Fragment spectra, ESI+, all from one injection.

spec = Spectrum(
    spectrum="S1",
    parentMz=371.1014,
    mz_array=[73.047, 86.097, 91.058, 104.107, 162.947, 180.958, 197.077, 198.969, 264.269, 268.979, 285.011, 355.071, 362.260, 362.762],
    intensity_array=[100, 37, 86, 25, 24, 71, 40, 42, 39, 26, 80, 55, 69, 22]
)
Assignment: Fragments with one fitting formula: 104.107 C5H14NO+, 86.097 C5H12N+. No formula scored well. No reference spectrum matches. The spectrum may be mixed. It comes off at 802 s. CE 35.

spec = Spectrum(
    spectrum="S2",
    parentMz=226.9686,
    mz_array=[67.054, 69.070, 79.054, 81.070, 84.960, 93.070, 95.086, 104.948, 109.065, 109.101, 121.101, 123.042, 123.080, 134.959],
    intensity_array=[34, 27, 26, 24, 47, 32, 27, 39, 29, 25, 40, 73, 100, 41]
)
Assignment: No formula scored well. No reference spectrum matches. The spectrum may be mixed. It comes off at 805 s. CE 35.

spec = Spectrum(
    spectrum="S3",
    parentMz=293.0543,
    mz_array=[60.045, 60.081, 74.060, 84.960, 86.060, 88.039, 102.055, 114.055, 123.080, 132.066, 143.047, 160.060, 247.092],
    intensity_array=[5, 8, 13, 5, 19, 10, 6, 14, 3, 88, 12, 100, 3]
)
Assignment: Fragments with one fitting formula: 160.060 C6H10NO4+, 132.066 C5H10NO3+, 114.055 C5H8NO2+, 102.055 C4H8NO2+, 88.039 C3H6NO2+, 86.060 C4H8NO+, 74.060 C3H8NO+, 60.081 C3H10N+, 60.045 C2H6NO+. No formula scored well. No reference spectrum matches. The spectrum may be mixed. It comes off at 810 s. CE 35.

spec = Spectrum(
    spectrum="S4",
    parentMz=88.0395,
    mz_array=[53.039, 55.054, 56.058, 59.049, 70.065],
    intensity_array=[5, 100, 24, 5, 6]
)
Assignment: Composition C3H6NO2+; not identified further. May be an in-source fragment. Some main peaks are unassigned, so the spectrum may be mixed. The spectrum may be mixed. It comes off at 811 s. CE 35.

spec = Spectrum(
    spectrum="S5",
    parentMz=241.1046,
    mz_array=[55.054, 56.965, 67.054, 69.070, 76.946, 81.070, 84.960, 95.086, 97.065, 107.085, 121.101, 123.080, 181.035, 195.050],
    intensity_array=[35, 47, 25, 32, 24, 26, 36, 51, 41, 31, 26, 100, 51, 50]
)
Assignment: Fragments with one fitting formula: 97.065 C6H9O+, 95.086 C7H11+, 81.070 C6H9+, 69.070 C5H9+, 67.054 C5H7+, 55.054 C4H7+. No formula scored well. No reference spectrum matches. The spectrum may be mixed. It comes off at 812 s. CE 35.

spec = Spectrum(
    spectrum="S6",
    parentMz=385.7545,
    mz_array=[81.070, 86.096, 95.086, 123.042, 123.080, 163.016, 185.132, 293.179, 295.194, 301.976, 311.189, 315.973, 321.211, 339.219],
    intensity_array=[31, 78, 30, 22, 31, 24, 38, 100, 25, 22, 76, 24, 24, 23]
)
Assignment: Fragments with one fitting formula: 123.080 C8H11O+, 95.086 C7H11+, 86.096 C5H12N+, 81.070 C6H9+. No formula scored well. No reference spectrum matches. The spectrum may be mixed. It comes off at 815 s. CE 35.

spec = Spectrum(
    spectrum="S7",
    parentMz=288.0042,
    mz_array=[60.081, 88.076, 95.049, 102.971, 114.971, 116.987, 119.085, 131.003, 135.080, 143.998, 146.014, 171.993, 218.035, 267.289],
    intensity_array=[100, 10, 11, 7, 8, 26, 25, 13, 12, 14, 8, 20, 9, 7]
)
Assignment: Fragments with one fitting formula: 60.081 C3H10N+. No formula scored well. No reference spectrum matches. It comes off at 815 s. CE 35.

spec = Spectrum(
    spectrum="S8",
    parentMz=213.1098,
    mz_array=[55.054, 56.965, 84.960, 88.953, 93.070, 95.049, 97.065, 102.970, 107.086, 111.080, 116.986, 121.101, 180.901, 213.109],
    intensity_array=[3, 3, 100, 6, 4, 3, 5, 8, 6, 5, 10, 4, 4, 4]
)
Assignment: Ion formula probably C9H18NaO4+. This spectrum alone may not be enough to confirm it. Some main peaks are unassigned, so the spectrum may be mixed. The spectrum may be mixed. It comes off at 815 s. CE 35.

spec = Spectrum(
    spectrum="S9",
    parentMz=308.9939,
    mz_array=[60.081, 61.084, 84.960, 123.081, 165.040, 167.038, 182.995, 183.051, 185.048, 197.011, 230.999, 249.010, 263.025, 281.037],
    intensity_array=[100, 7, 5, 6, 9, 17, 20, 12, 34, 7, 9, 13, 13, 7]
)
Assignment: Fragments with one fitting formula: 60.081 C3H10N+. No formula scored well. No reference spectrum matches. The spectrum may be mixed. It comes off at 816 s. CE 35.

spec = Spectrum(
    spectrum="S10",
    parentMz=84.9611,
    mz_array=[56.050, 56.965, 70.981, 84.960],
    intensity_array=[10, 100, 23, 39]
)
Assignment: Neutral losses: CO to 56.965. No formula scored well. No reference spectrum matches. It comes off at 816 s. CE 35.

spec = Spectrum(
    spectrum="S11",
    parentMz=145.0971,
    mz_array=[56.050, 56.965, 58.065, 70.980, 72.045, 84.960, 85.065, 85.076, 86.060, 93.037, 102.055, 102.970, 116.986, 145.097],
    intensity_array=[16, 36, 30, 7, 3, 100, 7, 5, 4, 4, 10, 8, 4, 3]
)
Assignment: Likely formula C6H12N2O2 ([M+H]+, ion C6H13N2O2+). Some main peaks are unassigned, so the spectrum may be mixed. The spectrum may be mixed. It comes off at 817 s. CE 35.

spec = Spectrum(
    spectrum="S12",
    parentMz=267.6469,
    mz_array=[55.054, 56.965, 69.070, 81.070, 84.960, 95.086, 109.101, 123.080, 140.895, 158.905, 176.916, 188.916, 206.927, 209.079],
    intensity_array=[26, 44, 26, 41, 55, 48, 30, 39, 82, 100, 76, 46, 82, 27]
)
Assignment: Fragments with one fitting formula: 55.054 C4H7+. No formula scored well. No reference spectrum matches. The spectrum may be mixed. It comes off at 818 s. CE 35.

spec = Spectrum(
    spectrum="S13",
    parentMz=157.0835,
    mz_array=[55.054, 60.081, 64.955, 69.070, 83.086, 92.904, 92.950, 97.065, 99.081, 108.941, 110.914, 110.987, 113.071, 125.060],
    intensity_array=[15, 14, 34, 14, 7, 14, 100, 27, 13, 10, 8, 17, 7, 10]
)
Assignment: Fragments with one fitting formula: 113.071 C5H9N2O+. No formula scored well. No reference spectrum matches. The spectrum may be mixed. It comes off at 818 s. CE 35.

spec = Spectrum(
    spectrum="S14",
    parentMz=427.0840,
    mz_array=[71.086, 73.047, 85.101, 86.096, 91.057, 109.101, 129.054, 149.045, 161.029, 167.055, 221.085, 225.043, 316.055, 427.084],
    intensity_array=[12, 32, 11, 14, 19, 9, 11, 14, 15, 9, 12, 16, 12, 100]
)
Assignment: Fragments with one fitting formula: 149.045 C5H9O5+, 129.054 C6H9O3+, 109.101 C8H13+, 86.096 C5H12N+, 85.101 C6H13+, 71.086 C5H11+. No formula scored well. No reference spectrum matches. It comes off at 818 s. CE 35.

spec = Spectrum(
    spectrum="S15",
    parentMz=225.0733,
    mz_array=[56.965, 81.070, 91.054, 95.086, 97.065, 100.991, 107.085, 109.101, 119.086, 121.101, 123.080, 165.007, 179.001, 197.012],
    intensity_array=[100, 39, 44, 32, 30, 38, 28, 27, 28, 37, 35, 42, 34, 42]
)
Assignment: Fragments with one fitting formula: 123.080 C8H11O+, 97.065 C6H9O+, 95.086 C7H11+, 81.070 C6H9+. No formula scored well. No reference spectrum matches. The spectrum may be mixed. It comes off at 819 s. CE 35.

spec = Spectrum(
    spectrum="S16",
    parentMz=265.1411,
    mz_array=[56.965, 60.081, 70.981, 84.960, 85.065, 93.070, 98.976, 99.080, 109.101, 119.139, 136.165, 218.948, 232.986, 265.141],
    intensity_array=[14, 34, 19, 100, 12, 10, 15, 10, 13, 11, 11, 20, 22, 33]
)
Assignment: Fragments with one fitting formula: 109.101 C8H13+, 99.080 C6H11O+, 93.070 C7H9+, 85.065 C5H9O+, 60.081 C3H10N+. No formula scored well. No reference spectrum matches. The spectrum may be mixed. It comes off at 824 s. CE 35.

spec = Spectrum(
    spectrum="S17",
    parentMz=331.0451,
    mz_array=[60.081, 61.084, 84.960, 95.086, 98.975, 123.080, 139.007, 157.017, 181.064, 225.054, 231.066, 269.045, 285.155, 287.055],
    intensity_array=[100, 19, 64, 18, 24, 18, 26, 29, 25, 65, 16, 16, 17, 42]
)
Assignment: Neutral losses: CO2 to 287.055. Fragments with one fitting formula: 123.080 C8H11O+, 95.086 C7H11+, 60.081 C3H10N+. No formula scored well. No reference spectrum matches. It comes off at 829 s. CE 35.

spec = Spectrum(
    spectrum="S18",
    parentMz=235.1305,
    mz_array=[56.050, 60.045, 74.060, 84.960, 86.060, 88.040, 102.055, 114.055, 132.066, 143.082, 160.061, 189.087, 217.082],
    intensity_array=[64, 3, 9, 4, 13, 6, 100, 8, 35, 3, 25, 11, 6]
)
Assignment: Fragments with one fitting formula: 160.061 C6H10NO4+, 132.066 C5H10NO3+, 114.055 C5H8NO2+, 102.055 C4H8NO2+, 88.040 C3H6NO2+, 86.060 C4H8NO+, 74.060 C3H8NO+, 56.050 C3H6N+. No formula scored well. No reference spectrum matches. The spectrum may be mixed. It comes off at 829 s. CE 35.

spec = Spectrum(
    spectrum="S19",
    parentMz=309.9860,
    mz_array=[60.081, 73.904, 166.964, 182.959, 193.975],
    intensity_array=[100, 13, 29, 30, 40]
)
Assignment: Reads as inorganic or metal-containing ion. The spectrum may be mixed. It comes off at 830 s. CE 35.

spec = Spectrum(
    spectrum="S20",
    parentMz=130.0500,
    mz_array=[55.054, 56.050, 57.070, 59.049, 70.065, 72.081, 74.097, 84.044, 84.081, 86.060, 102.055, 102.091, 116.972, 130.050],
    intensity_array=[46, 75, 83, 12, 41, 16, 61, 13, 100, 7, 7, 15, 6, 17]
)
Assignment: Composition C5H8NO3+; not identified further. The spectrum may be mixed. It comes off at 836 s. CE 35.

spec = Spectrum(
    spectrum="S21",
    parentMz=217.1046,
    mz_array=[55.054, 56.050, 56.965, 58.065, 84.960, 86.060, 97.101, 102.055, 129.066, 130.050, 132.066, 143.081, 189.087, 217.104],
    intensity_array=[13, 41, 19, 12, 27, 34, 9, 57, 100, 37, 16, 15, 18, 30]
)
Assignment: Fragments with one fitting formula: 143.081 C6H11N2O2+, 86.060 C4H8NO+, 58.065 C3H8N+, 56.050 C3H6N+, 55.054 C4H7+. No formula scored well. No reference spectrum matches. The spectrum may be mixed. It comes off at 837 s. CE 35.

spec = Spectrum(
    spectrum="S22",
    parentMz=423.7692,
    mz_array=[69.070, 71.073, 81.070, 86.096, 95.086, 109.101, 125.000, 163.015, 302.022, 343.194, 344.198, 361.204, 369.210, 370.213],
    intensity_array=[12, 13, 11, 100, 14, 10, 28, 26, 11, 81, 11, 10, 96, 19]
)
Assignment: Fragments with one fitting formula: 109.101 C8H13+, 95.086 C7H11+, 86.096 C5H12N+, 81.070 C6H9+, 69.070 C5H9+. No formula scored well. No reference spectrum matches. It comes off at 839 s. CE 35.

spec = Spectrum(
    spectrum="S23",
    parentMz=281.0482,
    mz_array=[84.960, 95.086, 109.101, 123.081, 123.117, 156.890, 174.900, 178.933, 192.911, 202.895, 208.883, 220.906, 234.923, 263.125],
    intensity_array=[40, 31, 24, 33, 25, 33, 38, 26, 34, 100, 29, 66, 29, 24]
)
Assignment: Fragments with one fitting formula: 123.081 C8H11O+, 95.086 C7H11+. No formula scored well. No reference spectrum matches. The spectrum may be mixed. It comes off at 840 s. CE 35.

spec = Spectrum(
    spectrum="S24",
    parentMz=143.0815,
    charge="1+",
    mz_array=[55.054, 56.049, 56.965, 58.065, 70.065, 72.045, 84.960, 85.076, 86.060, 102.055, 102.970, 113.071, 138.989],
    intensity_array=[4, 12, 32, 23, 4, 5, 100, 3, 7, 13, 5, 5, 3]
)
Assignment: Composition C6H11N2O2+; not identified further. Some main peaks are unassigned, so the spectrum may be mixed. It comes off at 846 s. CE 35.

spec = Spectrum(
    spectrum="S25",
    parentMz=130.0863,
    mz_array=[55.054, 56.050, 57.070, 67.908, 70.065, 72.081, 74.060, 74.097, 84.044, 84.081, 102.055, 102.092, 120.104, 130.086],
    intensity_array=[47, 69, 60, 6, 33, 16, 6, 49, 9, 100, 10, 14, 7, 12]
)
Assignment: Likely formula C6H11NO2 ([M+H]+, ion C6H12NO2+). This spectrum alone may not be enough to confirm it. The spectrum may be mixed. It comes off at 847 s. CE 35.
Fragment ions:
- 130.086 precursor
- 102.092 C5H12NO+ (loss of CO)
- 102.055 C4H8NO2+ (loss of C2H4)
- 84.081 C5H10N+ (loss of CH2O2)
- 84.044 C4H6NO+ (loss of C2H6O)
- 74.097 C4H12N+ (loss of C2O2)
- 74.060 C3H8NO+ (loss of C3H4O)
- 72.081 C4H10N+ (loss of C2H2O2)
- 70.065 C4H8N+ (loss of C2H4O2)
- 57.070 C4H9+ (loss of C2H3NO2)
- 56.050 C3H6N+ (loss of C3H6O2)
- 55.054 C4H7+ (loss of C2H5NO2)

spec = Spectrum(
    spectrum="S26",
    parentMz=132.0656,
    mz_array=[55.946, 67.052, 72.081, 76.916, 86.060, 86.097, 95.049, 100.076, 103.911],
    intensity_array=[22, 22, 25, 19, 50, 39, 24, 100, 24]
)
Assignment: Likely formula C5H9NO3 ([M+H]+, ion C5H10NO3+). The spectrum may be mixed. It comes off at 849 s. CE 35.

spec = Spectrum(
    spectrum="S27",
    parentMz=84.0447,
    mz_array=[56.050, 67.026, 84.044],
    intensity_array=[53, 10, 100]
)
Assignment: Likely formula C4H5NO ([M+H]+, ion C4H6NO+). It comes off at 849 s. CE 35.
Fragment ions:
- 84.044 precursor
- 56.050 C3H6N+ (loss of CO)

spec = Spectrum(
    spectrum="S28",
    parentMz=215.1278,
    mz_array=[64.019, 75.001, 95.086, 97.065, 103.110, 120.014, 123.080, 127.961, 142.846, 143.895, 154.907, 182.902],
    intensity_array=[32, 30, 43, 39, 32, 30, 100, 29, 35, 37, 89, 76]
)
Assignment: Ion formula probably C11H19O4+. This spectrum alone may not be enough to confirm it. Some main peaks are unassigned, so the spectrum may be mixed. The spectrum may be mixed. It comes off at 850 s. CE 35.

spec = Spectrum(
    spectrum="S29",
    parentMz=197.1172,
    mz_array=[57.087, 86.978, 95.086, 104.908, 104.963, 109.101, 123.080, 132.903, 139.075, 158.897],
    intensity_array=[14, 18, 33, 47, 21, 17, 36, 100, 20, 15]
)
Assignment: Ion formula probably C11H17O3+. This spectrum alone may not be enough to confirm it. Some main peaks are unassigned, so the spectrum may be mixed. It comes off at 851 s. CE 35.

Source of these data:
Mass spectrometer: Thermo Orbitrap ID-X tribrid
Run details: run type: pooled QC; material: Blood (plasma); chromatography: Reversed phase; Thermo Accucore C18 (100 2.1mm, 2.6um)
Data set: Metabolomics of COVID patients
